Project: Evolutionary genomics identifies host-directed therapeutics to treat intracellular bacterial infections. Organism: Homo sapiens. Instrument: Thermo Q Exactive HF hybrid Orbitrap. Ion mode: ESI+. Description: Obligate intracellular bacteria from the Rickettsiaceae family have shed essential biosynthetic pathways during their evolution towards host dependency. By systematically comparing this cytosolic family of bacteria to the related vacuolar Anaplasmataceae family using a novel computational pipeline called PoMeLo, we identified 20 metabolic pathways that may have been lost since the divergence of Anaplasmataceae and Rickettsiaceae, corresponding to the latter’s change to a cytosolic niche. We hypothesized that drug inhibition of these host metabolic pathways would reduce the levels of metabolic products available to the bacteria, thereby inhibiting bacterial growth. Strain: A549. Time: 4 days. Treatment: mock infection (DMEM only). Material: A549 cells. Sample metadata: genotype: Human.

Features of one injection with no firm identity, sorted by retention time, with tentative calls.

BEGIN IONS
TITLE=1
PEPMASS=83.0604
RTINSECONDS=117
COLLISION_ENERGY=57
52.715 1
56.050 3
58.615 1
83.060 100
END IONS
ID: C4H7N2+; most likely C4H6N2 as [M+H]+. No structure assigned. This scan alone may not settle the call.
Ranked candidates for C4H6N2 [M+H]+: Fomepizole, Cc1cn[nH]c1: 0.31 | 4-methylimidazole, Cc1cnc[nH]1: 0.05 | N-methylpyrazole, Cn1cccn1: 0.03 | 5-methyl-1H-pyrazole, Cc1ccn[nH]1: 0.03 | 1-Methylimidazole, Cn1ccnc1: 0.03 | none of these: 0.55
Peak assignments: m/z 83.060 precursor | m/z 56.050 C3H6N+ loss of HCN

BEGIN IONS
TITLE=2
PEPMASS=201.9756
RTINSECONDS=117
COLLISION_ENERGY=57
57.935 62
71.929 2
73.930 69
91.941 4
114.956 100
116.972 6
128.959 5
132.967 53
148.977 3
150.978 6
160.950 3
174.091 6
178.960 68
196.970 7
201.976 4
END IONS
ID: Likely inorganic or metal-containing ion.

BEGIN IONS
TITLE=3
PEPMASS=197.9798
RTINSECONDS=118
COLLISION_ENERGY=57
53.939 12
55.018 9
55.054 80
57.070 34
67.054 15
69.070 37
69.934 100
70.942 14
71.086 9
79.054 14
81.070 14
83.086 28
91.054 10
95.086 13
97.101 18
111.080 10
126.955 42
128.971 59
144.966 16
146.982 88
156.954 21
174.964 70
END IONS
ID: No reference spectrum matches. Formula: undetermined. The spectrum may be mixed.

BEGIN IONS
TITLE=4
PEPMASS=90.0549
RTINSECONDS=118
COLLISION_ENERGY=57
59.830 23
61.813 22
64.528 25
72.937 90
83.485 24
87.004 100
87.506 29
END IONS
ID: Composition C3H8NO2+; not identified further. This scan alone may not settle the call. Much of the strong signal is not assigned to this ion.

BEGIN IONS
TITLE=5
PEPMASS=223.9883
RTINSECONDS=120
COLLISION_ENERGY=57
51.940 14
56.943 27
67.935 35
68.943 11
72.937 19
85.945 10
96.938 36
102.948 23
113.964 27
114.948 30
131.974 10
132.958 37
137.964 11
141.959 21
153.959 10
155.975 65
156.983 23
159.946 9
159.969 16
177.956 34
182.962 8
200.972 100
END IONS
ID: Likely inorganic or metal-containing ion.

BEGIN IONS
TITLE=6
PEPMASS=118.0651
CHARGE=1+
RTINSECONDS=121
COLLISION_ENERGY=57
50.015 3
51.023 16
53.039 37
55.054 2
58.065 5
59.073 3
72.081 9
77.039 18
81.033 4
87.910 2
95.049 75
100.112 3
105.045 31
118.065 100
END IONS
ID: Composition C8H8N+; not identified further.

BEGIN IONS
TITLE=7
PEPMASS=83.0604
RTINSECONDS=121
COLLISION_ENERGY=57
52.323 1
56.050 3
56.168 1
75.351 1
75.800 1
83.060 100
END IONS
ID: Composition C4H7N2+; not identified further. This scan alone may not settle the call.

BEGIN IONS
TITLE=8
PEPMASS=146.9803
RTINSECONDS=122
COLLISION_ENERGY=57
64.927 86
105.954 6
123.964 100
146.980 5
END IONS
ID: Likely inorganic or metal-containing ion.

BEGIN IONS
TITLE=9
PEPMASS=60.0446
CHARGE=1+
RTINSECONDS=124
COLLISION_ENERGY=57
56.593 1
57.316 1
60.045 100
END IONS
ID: Composition C2H6NO+; not identified further. May be an in-source fragment.

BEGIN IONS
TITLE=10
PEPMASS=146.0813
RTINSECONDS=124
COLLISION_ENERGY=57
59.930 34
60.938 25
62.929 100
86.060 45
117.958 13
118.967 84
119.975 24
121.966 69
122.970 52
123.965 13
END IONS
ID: Tentative composition C6H12NO3+. This scan alone may not settle the call. Much of the strong signal is not assigned to this ion. The spectrum may be mixed.

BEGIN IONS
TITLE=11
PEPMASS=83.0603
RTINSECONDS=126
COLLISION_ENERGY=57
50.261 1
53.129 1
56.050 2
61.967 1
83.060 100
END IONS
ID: Composition C4H7N2+; not identified further. This scan alone may not settle the call.

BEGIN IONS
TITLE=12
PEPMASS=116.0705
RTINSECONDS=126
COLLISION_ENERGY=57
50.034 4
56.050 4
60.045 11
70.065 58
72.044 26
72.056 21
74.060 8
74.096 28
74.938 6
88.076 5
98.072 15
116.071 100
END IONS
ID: [M+H]+ of C5H9NO2, probably Proline, O=C(O)C1CCCN1. Likely class: Carboxylic acids and derivatives. The spectrum may be mixed.
Ranked candidates for C5H9NO2 [M+H]+: Proline, O=C(O)C1CCCN1: 0.74 | none of these: 0.26
Peak assignments: m/z 116.071 precursor | m/z 88.076 C4H10NO+ loss of CO | m/z 74.060 C3H8NO+ loss of C2H2O | m/z 72.044 C3H6NO+ loss of C2H4O | m/z 70.065 C4H8N+ pyrrolinium (proline/pyrrolidine immonium) | m/z 60.045 C2H6NO+ loss of C3H4O | m/z 56.050 C3H6N+ loss of C2H4O2

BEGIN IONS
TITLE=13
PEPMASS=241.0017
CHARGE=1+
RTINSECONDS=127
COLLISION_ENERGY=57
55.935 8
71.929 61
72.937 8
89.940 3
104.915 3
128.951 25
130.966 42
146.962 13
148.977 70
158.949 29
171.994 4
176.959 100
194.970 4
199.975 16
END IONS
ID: Likely inorganic or metal-containing ion.

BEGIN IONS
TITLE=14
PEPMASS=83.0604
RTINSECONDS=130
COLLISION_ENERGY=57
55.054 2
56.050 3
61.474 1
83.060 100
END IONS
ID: C4H7N2+; most likely C4H6N2 as [M+H]+. No structure assigned.
Ranked candidates for C4H6N2 [M+H]+: Fomepizole, Cc1cn[nH]c1: 0.35 | 4-methylimidazole, Cc1cnc[nH]1: 0.05 | N-methylpyrazole, Cn1cccn1: 0.04 | 5-methyl-1H-pyrazole, Cc1ccn[nH]1: 0.03 | 1-Methylimidazole, Cn1ccnc1: 0.03 | none of these: 0.50
Peak assignments: m/z 83.060 precursor | m/z 56.050 C3H6N+ loss of HCN

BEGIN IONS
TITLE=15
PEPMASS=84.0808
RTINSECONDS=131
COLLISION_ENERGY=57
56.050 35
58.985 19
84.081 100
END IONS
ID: C5H10N+; most likely C5H9N as [M+H]+. No structure assigned. This scan alone may not settle the call.
Ranked candidates for C5H9N [M+H]+: Pentanenitrile, CCCCC#N: 0.25 | none of these: 0.75
Peak assignments: m/z 84.081 precursor | m/z 56.050 C3H6N+ loss of C2H4
